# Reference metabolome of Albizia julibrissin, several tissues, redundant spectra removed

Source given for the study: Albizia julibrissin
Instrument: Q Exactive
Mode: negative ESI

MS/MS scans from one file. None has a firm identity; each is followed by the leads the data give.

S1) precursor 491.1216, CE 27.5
mass=491.1190; i=51; label=C23H23O12- (precursor)
mass=329.0665; i=45; label=C17H13O7-
mass=314.0412; i=20
mass=313.0353; i=100; label=C16H9O7-
mass=299.0197; i=8
mass=285.0406; i=12; label=C15H9O6-
mass=270.0169; i=31
mass=242.0217; i=20
mass=71.0126; i=8
mass=59.0125; i=16
Interpretation: [M-H]- of C23H24O12; a weak lead is Betuletrin, COc1cc2oc(-c3ccc(O)cc3)c(OC3OC(CO)C(O)C(O)C3O)c(=O)c2c(O)c1OC or something close to it. Likely class: Flavonoids.

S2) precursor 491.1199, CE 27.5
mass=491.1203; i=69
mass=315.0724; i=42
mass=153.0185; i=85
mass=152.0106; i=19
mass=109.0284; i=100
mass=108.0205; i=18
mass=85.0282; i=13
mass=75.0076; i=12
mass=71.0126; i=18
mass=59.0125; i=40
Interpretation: Candidate ion formulas, none certain: C16H23N6O10S-, score 0.18. By mass alone: 108.0205 C4H2N3O-.

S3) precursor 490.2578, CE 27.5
mass=490.2577; i=64; label=C23H41NO8P- (precursor)
mass=323.2224; i=7; label=C19H31O4-
mass=294.2149; i=10
mass=293.2123; i=100; label=C18H29O3-
mass=223.1337; i=10; label=C13H19O3-
mass=196.0375; i=19; label=C5H11NO5P-
mass=195.1385; i=15; label=C12H19O2-
mass=152.9949; i=6
mass=140.0110; i=11; label=C2H7NO4P-
mass=78.9578; i=56
Interpretation: A weak lead: LPE 18:3;O, C23H42NO8P, [M-H]-.

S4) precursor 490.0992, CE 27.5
mass=490.0997; i=100; label=C22H20NO12- (precursor)
mass=380.0625; i=59; label=C16H14NO10-
mass=354.0828; i=50; label=C15H16NO9-
mass=340.0457; i=53; label=C17H10NO7-
mass=317.0298; i=38; label=C15H9O8-
mass=299.0199; i=33
mass=271.0245; i=37
mass=204.0296; i=42; label=C10H6NO4-
mass=177.0185; i=67; label=C9H5O4-
mass=148.0157; i=81
Interpretation: Ion C22H20NO12-, likely [M-H]- of C22H21NO12; structure open.

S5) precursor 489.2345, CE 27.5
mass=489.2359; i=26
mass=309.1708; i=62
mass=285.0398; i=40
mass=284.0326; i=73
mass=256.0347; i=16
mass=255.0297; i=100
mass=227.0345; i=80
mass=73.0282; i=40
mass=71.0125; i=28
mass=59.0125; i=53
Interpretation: Ion formula probably C23H37O11-. This spectrum alone may not be enough to confirm it.

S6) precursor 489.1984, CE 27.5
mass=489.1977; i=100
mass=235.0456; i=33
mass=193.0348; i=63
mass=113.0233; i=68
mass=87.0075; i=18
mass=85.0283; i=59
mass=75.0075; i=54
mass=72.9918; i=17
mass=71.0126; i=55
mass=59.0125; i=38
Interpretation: Ion C22H33O12-, likely [M-H]- of C22H34O12; structure open.

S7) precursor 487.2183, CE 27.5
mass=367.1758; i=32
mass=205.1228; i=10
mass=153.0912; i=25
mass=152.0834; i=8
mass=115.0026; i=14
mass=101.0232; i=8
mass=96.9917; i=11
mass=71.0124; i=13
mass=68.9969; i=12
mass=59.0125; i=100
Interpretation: Ion formula probably C23H35O11-. This spectrum alone may not be enough to confirm it.

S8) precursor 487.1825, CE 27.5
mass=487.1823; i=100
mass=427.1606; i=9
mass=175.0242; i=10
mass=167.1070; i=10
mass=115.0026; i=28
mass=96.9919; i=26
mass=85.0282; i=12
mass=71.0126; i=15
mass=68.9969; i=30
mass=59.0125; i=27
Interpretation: Mass differences fit C2H4O2 to 427.1606.
